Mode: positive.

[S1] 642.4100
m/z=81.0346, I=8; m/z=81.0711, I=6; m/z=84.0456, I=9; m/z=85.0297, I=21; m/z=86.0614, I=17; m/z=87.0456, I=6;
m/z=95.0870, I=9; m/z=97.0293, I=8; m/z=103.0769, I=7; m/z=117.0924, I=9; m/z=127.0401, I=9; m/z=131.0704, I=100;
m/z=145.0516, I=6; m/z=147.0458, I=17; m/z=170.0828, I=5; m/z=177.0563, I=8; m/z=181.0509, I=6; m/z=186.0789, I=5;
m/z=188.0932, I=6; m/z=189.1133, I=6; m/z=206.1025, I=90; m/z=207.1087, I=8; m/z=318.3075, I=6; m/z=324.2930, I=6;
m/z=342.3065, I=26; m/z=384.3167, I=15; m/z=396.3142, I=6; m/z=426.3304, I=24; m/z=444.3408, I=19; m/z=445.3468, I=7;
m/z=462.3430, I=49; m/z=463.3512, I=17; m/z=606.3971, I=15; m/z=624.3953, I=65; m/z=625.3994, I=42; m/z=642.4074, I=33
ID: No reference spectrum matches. Formula: undetermined. Fragments with one fitting formula: 127.0401 C6H7O3+, 97.0293 C5H5O2+. RT 277 s.

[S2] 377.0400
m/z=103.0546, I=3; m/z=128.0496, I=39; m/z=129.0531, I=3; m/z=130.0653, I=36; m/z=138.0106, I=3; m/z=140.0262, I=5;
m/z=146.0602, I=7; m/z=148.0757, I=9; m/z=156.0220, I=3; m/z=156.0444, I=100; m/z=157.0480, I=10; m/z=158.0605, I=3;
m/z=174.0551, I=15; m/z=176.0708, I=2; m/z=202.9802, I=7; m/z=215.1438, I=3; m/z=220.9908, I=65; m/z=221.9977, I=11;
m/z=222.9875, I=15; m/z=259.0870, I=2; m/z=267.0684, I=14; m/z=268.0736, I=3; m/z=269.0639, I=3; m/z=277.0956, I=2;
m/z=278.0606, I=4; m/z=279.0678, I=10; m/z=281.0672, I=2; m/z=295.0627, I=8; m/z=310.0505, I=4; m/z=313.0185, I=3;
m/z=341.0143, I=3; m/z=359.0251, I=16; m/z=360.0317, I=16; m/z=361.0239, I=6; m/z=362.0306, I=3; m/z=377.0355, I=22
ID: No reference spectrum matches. Formula: undetermined. Fragments with one fitting formula: 130.0653 C9H8N+, 128.0496 C9H6N+. RT 278 s.

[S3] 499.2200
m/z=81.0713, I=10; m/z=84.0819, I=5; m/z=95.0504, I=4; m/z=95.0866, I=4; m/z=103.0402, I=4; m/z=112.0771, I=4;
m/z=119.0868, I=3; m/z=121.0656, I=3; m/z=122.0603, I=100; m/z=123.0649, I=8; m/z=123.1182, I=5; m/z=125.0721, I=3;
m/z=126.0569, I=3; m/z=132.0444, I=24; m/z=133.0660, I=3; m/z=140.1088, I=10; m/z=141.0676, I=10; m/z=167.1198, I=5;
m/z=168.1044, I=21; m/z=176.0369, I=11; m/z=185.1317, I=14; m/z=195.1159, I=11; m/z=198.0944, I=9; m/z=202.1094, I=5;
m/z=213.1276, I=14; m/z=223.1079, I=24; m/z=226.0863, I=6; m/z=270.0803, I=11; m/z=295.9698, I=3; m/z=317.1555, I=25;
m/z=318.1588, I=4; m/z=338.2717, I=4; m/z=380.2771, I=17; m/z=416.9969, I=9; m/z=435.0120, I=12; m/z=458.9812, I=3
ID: Ion formula probably C26H34NaO8+. What was isolated is the M+2 isotope of that ion. RT 278 s.

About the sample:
Species: Zea mays
Mass spectrometer: Q-Exactive
Sample: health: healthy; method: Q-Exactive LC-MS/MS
Data set: 3D-Maize I
Keywords: Maize, Metabolomics, LC-MS/MS
MassIVE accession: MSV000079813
